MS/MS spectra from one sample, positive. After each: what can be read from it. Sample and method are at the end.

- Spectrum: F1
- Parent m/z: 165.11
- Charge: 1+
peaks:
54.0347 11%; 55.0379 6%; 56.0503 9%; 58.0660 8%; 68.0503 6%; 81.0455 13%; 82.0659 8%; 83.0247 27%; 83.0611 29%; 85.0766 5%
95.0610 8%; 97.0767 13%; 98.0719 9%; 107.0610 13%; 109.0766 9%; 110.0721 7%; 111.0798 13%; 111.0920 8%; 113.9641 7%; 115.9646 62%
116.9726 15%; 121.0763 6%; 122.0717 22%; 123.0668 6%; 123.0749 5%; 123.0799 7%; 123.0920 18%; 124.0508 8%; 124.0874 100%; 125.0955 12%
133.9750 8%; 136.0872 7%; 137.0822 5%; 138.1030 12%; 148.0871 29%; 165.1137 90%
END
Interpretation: Small ions: 111.0920 C6H11N2+, 98.0719 C4H8N3+, 97.0767 C5H9N2+. Retention 9.4 min.

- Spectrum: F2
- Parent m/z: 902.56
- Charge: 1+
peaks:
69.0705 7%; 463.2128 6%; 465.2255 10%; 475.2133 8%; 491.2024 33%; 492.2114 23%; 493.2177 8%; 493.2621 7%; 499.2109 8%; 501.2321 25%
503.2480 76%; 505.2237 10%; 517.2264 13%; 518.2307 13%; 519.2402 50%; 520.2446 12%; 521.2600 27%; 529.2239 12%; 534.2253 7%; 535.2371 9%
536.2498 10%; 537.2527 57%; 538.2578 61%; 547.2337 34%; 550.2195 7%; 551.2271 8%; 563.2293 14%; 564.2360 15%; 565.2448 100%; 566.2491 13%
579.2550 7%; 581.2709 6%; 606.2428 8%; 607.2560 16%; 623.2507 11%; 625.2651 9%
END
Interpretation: Small ions: 69.0705 C5H9+. Retention 9.4 min.

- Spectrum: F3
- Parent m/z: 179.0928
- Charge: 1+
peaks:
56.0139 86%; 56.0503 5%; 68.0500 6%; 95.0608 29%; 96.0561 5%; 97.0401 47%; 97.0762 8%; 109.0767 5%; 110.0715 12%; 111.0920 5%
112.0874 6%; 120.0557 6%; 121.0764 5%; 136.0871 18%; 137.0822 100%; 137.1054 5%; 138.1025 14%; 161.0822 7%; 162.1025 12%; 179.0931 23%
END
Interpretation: Small ions: 161.0822 C8H9N4+, 137.0822 C6H9N4+, 136.0871 C7H10N3+, 120.0557 C6H6N3+, 112.0874 C5H10N3+, 110.0715 C5H8N3+, 97.0762 C5H9N2+, 97.0401 C4H5N2O+, 96.0561 C4H6N3+, 95.0608 C5H7N2+, 68.0500 C4H6N+. Retention 9.4 min.

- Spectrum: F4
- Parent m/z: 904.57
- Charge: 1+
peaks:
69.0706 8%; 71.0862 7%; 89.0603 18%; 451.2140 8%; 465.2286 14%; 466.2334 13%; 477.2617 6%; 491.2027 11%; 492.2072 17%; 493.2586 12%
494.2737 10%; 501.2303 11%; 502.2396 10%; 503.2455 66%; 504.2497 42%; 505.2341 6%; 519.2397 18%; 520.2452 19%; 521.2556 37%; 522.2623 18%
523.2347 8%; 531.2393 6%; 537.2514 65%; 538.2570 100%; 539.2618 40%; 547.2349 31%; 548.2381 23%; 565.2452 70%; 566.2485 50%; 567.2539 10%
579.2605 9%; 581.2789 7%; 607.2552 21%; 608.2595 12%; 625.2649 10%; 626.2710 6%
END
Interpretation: Ion formula probably C55H75N4O7+. The selected precursor is its M+1 isotope peak. Retention 9.4 min.

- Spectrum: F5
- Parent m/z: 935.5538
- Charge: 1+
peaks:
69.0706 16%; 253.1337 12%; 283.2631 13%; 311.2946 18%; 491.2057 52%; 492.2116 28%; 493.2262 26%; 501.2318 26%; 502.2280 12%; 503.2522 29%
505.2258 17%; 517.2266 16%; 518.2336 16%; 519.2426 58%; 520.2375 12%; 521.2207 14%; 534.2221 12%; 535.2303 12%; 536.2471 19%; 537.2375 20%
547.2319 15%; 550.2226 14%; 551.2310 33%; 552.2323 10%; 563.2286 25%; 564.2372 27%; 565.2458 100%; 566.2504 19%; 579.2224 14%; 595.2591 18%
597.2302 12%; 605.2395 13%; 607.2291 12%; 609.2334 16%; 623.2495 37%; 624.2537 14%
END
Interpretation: No confident match or formula. Retention 9.4 min.

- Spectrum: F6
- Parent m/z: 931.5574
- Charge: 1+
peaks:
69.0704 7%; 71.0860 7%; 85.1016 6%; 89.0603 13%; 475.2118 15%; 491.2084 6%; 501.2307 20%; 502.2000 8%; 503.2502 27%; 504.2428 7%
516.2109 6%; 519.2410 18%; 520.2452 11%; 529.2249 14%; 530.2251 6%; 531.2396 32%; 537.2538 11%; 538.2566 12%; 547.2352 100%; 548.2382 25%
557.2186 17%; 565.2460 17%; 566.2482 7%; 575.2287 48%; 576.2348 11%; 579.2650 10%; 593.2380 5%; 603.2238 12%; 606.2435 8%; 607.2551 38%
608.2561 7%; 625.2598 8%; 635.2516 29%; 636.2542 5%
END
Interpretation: Small ions: 89.0603 C4H9O2+, 85.1016 C6H13+, 71.0860 C5H11+, 69.0704 C5H9+. Retention 9.4 min.

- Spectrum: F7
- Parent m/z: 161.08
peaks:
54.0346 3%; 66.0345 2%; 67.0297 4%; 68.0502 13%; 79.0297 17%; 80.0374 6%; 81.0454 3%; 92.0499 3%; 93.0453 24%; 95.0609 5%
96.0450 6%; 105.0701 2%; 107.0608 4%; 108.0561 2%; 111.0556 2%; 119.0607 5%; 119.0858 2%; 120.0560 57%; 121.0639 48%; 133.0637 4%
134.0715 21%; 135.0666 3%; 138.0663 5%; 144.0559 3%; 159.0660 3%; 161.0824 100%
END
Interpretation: Small ions: 107.0608 C6H7N2+, 96.0450 C5H6NO+, 95.0609 C5H7N2+, 93.0453 C5H5N2+, 79.0297 C4H3N2+. Retention 9.4 min.

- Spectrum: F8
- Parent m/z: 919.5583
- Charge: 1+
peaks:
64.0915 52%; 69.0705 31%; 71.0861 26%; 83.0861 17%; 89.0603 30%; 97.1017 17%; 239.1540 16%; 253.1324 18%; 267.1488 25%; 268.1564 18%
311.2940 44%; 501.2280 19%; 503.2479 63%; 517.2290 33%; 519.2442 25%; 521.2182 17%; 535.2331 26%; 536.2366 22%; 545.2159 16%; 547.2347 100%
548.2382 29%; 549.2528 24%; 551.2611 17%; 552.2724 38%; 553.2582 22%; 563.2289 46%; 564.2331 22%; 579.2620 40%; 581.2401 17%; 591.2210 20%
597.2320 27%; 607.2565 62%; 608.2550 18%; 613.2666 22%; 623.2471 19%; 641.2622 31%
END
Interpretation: Small ions: 97.1017 C7H13+, 89.0603 C4H9O2+, 83.0861 C6H11+, 71.0861 C5H11+, 69.0705 C5H9+. Retention 9.4 min.

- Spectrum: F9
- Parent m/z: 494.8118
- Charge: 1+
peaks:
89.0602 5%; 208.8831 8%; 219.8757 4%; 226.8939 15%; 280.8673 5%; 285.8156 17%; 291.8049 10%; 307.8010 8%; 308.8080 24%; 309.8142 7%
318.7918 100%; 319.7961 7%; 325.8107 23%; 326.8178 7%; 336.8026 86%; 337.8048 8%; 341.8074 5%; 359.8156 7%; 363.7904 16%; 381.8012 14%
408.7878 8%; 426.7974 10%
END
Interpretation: Reads as inorganic or metal-containing ion. Retention 9.4 min.

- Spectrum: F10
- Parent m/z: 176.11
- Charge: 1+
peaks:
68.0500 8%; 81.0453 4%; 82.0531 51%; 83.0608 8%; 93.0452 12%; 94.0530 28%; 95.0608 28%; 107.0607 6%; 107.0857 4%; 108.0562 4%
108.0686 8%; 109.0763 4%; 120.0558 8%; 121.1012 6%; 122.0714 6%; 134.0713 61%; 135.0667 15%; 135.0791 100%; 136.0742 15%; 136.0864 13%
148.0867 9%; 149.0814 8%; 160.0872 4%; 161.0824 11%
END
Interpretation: Unassigned. Retention 9.4 min.

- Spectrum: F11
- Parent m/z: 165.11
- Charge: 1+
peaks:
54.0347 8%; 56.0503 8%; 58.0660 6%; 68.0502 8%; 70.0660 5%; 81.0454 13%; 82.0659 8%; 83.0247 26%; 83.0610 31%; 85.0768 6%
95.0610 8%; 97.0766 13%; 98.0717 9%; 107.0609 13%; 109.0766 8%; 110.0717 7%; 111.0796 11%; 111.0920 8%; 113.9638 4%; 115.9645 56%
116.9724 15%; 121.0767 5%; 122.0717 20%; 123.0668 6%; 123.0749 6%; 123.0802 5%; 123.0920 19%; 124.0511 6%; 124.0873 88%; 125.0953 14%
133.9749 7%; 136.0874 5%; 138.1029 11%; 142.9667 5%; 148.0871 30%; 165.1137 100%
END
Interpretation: Small ions: 111.0920 C6H11N2+, 98.0717 C4H8N3+, 97.0766 C5H9N2+, 83.0610 C4H7N2+. Retention 9.4 min.

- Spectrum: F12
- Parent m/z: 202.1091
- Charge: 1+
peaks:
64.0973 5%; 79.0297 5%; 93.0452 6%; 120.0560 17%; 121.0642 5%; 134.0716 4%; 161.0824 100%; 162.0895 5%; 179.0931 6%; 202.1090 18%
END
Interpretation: Small ions: 161.0824 C8H9N4+, 120.0560 C6H6N3+, 93.0452 C5H5N2+. Retention 9.4 min.

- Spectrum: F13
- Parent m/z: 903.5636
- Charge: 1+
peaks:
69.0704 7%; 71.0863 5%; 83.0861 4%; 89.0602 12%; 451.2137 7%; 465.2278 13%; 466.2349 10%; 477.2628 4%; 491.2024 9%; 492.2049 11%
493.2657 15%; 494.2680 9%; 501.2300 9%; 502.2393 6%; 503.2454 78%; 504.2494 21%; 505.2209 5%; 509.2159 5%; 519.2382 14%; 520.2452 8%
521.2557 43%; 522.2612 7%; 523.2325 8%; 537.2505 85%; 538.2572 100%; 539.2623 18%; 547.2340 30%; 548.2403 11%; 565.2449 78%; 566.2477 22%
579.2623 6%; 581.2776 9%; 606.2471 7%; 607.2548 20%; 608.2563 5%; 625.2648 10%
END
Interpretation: Small ions: 89.0602 C4H9O2+, 69.0704 C5H9+. Retention 9.4 min.

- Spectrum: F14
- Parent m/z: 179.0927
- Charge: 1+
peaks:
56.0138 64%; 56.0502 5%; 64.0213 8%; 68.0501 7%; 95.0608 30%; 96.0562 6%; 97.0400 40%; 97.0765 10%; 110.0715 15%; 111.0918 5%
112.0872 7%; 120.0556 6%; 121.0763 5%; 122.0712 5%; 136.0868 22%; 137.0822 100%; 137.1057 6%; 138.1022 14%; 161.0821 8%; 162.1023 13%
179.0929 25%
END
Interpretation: Small ions: 161.0821 C8H9N4+, 137.0822 C6H9N4+, 136.0868 C7H10N3+, 122.0712 C6H8N3+, 121.0763 C7H9N2+, 120.0556 C6H6N3+, 112.0872 C5H10N3+, 111.0918 C6H11N2+, 110.0715 C5H8N3+, 97.0765 C5H9N2+, 97.0400 C4H5N2O+, 96.0562 C4H6N3+, 95.0608 C5H7N2+, 68.0501 C4H6N+. Retention 9.5 min.

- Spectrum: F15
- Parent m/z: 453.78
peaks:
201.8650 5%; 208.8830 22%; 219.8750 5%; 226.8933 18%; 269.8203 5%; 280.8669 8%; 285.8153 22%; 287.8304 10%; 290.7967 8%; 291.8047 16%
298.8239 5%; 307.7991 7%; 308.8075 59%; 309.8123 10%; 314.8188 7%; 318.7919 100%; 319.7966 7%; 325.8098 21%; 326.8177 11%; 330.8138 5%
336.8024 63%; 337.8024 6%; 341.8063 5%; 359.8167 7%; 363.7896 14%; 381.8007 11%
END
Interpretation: Reads as inorganic or metal-containing ion. Retention 9.5 min.

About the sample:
Organism or sample type: Euphorbiaceae
Acquired on: Q-Exactive Plus
Study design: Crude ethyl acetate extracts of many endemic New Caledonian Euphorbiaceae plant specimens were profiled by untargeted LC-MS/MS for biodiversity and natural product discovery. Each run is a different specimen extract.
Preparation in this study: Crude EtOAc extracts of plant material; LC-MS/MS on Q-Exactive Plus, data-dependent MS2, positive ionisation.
Material: plant crude extract
Extract: ethyl acetate
Method: Q-Exactive Plus, ddMS2, positive mode
Setting: New Caledonia
Title: New Caledonian Euphorbiaceae part2
